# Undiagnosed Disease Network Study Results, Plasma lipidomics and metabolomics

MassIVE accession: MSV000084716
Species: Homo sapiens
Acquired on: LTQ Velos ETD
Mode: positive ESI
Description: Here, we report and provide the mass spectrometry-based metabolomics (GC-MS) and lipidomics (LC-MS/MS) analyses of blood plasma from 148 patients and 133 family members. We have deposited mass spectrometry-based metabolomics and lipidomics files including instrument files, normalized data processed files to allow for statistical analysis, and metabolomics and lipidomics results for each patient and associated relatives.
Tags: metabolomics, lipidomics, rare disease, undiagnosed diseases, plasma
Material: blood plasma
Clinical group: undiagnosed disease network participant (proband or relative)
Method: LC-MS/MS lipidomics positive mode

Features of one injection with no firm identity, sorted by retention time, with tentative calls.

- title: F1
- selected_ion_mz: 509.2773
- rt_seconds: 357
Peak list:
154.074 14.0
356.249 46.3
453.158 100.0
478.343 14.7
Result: Ion formula C29H43NaO4P+; adduct and structure open. This ion alone may not settle the call.

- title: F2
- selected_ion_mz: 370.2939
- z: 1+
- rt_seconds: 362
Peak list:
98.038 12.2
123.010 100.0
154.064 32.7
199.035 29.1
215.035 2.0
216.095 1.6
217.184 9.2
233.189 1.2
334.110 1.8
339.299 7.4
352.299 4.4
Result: Ion formula C21H40NO4+; adduct and structure open. This scan alone may not settle the call. Much of the strong signal is not assigned to this ion.

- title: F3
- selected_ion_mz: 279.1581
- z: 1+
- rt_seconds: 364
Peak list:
107.085 1.6
109.101 2.5
119.085 5.2 (C9H11+)
145.066 1.7
149.023 100.0 (C8H5O3+)
185.076 1.6
220.972 2.3
252.934 1.4
259.057 1.8
269.199 1.4
Result: C16H23O4+; most likely C16H22O4 as [M+H]+. No structure assigned. Likely class: Benzene and substituted derivatives. (p = 0.90).
Possible structures for C16H22O4 [M+H]+ (probability): Dibutyl phthalate, CCCCOC(=O)c1ccccc1C(=O)OCCCC: 0.30; Diisobutyl phthalate, CC(C)COC(=O)c1ccccc1C(=O)OCC(C)C: 0.08; MEHP, CCCCC(CC)COC(=O)c1ccccc1C(=O)O: 0.05; Octyl hydrogen phthalate, CCCCCCCCOC(=O)c1ccccc1C(=O)O: 0.05; none of these: 0.52

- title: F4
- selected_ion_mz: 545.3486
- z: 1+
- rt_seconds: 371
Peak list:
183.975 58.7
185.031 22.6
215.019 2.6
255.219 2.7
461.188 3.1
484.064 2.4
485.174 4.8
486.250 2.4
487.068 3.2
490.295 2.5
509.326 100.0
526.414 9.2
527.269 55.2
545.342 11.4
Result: Tentative composition C29H53O7S+. Much of the strong signal is not assigned to this ion.

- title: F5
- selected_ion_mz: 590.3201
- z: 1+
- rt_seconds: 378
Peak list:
93.070 1.0
104.107 2.5
119.085 1.4
131.086 1.0
133.086 1.0
146.982 100.0 (C2H5NaO4P+)
385.273 40.4 (C25H37O3+)
407.255 52.9
531.248 81.2 (C27H41NaO7P+ loss of C3H9N)
590.321 6.8 (precursor)
Result: Likely the lipid LPC 22:6 (C30H50NO7P, [M+Na]+). (p = 0.76)

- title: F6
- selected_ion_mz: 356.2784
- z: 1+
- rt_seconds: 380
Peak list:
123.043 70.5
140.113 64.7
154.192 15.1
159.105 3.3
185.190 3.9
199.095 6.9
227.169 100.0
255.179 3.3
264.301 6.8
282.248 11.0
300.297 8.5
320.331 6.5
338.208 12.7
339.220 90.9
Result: Tentative composition C20H38NO4+. Much of the strong signal is not assigned to this ion.

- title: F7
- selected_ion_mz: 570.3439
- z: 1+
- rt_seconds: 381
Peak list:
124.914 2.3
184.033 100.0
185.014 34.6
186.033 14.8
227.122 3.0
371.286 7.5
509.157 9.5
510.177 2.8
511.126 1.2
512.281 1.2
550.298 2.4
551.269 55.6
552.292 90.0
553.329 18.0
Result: Tentative composition C30H51NO7P+. The selected precursor is its M+2 isotope peak.

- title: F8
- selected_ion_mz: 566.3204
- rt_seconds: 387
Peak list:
104.107 4.2 (C5H14NO+)
146.982 51.4 (C2H5NaO4P+)
203.179 1.3
361.273 16.2 (C23H37O3+)
383.255 25.3
507.247 100.0 (C25H41NaO7P+ loss of C3H9N)
566.321 20.4 (precursor)
Result: Likely the lipid LPC 20:4 (C28H50NO7P, [M+Na]+). (p = 0.85)

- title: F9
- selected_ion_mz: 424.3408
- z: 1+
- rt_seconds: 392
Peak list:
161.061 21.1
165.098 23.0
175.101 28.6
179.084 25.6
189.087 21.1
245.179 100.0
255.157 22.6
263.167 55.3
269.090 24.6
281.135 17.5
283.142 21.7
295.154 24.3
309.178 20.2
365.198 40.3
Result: Tentative composition C25H46NO4+. This scan alone may not settle the call. Much of the strong signal is not assigned to this ion.

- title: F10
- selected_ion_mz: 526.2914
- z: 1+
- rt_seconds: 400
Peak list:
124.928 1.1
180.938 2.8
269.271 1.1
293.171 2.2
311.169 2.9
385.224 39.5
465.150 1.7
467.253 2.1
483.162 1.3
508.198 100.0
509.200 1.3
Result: Ion formula C27H45NO7P+; adduct and structure open. This scan alone may not settle the call. Much of the strong signal is not assigned to this ion.

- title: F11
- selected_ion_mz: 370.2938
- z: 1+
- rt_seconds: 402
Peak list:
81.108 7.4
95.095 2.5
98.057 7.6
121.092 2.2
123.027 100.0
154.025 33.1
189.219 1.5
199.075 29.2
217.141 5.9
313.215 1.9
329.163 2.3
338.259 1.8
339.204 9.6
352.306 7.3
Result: Ion formula C21H40NO4+; adduct and structure open. This scan alone may not settle the call.

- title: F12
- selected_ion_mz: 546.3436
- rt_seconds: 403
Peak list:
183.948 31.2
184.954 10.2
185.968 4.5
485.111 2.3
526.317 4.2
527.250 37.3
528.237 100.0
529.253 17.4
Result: Ion formula C28H51NO7P+; adduct and structure open. The selected precursor is its M+2 isotope peak.

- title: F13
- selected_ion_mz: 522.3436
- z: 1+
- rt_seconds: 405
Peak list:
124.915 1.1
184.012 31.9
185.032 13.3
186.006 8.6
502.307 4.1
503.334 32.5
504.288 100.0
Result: Tentative composition C26H51NO7P+. The selected precursor is its M+2 isotope peak.

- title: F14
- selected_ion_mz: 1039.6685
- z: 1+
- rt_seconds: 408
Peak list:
104.107 56.7 (C5H14NO+)
125.000 2.7
184.073 100.0 (C5H15NO4P+)
258.110 3.3
337.273 2.8
502.329 19.1
520.339 96.0
534.356 1.5
Result: Tentative composition C52H101N2O14P2+. Likely class: Glycerophospholipids. (p = 0.84)

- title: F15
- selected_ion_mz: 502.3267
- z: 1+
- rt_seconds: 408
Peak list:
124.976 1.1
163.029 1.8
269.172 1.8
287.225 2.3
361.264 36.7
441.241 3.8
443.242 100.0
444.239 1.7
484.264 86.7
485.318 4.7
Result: Tentative composition C26H49NO6P+. This scan alone may not settle the call.

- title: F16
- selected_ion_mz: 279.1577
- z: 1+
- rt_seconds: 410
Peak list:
95.086 2.3
104.107 5.2
109.100 1.2
123.117 1.3
149.023 100.0 (C8H5O3+)
172.963 1.4
184.073 8.4
199.972 1.2
211.157 1.4
229.194 1.5
240.099 8.3
247.207 2.1
269.769 1.2
275.912 1.6
Result: C16H23O4+; most likely C16H22O4 as [M+H]+. No structure assigned. Likely class: Benzene and substituted derivatives. This scan alone may not settle the call. (p = 0.89).
Possible structures for C16H22O4 [M+H]+ (probability): Dibutyl phthalate, CCCCOC(=O)c1ccccc1C(=O)OCCCC: 0.27; Diisobutyl phthalate, CC(C)COC(=O)c1ccccc1C(=O)OCC(C)C: 0.07; Octyl hydrogen phthalate, CCCCCCCCOC(=O)c1ccccc1C(=O)O: 0.06; none of these: 0.60

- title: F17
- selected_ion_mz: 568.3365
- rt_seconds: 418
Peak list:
104.107 12.7 (C5H14NO+)
146.982 70.5 (C2H5NaO4P+)
184.073 28.8
363.289 30.3 (C23H39O3+)
385.271 16.1
509.263 100.0 (C25H43NaO7P+ loss of C3H9N)
550.329 2.8
568.337 34.7 (precursor)
Result: C28H52NNaO7P+; most likely C28H52NO7P as [M+Na]+. No structure assigned. (p = 0.89)

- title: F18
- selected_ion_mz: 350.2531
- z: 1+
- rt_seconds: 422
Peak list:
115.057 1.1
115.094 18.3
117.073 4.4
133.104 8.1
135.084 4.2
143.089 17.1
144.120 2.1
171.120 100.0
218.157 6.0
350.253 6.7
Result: Formula candidates: C18H40NOS2+ (81% of fragment height).

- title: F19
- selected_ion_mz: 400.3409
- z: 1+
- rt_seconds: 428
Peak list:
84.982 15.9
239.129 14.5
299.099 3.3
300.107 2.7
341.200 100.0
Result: Ion formula C23H46NO4+; adduct and structure open. This scan alone may not settle the call. Much of the strong signal is not assigned to this ion.

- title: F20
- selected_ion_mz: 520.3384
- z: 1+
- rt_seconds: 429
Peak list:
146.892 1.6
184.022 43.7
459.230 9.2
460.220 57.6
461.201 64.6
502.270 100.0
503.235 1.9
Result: Ion formula C26H51NO7P+; adduct and structure open. This scan alone may not settle the call. Much of the strong signal is not assigned to this ion.

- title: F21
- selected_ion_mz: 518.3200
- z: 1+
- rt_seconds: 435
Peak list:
104.107 6.0 (C5H14NO+)
146.982 93.3 (C2H5NaO4P+)
257.247 1.5
313.273 64.4 (C19H37O3+)
335.256 2.9
459.248 100.0 (C21H41NaO7P+ loss of C3H9N)
518.321 21.3 (precursor)
Result: A weak lead: LPC 16:0, C24H50NO7P, [M+Na]+. (p = 0.64)

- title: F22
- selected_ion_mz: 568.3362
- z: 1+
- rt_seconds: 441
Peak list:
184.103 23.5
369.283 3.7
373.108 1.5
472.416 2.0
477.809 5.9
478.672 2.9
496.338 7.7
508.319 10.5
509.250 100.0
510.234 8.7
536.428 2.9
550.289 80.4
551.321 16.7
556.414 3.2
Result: Tentative composition C28H52NNaO7P+. This scan alone may not settle the call.

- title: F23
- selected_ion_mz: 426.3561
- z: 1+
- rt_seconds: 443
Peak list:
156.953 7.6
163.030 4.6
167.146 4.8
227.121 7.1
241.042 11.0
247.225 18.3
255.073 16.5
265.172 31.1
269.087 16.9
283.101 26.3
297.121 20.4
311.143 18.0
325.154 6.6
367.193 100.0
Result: Tentative composition C25H48NO4+. Much of the strong signal is not assigned to this ion.

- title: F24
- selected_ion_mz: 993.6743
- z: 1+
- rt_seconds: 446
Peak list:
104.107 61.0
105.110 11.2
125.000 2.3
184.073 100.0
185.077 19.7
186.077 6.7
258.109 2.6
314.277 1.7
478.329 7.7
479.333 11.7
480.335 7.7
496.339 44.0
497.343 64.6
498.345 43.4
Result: Tentative composition C48H101N2O14P2+. The selected precursor is its M+2 isotope peak. (p = 0.61)

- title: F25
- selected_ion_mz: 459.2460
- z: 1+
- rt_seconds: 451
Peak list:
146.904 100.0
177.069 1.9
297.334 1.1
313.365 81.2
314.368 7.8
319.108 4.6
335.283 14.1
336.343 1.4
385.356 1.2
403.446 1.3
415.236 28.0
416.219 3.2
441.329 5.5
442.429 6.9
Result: Tentative composition C21H41NaO7P+. This scan alone may not settle the call. Much of the strong signal is not assigned to this ion.

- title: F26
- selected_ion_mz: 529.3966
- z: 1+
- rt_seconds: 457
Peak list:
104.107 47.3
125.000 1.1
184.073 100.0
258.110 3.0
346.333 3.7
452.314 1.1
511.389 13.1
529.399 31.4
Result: Losses from the precursor: H2O to 511.389. Formula candidates: C32H53N2O4+ (89% of fragment height). If right, neutral C32H52N2O4, [M+H]+. Assuming C32H53N2O4+: peaks explained: 511.389 C32H51N2O3+, 104.107 C5H14NO+.

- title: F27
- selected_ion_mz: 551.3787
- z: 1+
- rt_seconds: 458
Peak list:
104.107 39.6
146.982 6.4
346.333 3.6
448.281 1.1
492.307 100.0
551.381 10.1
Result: Losses from the precursor: C3H9N to 492.307. Low-mass fragments fit 104.107 C5H14NO+.

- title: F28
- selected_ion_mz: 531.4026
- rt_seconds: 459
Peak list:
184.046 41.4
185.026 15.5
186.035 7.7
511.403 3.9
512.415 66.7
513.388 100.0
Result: Tentative composition C33H55O5+. This scan alone may not settle the call. Much of the strong signal is not assigned to this ion.

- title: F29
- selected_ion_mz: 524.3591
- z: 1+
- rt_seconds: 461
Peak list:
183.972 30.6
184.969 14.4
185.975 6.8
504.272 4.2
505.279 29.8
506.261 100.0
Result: Tentative composition C26H53NO7P+. The selected precursor is its M+2 isotope peak.
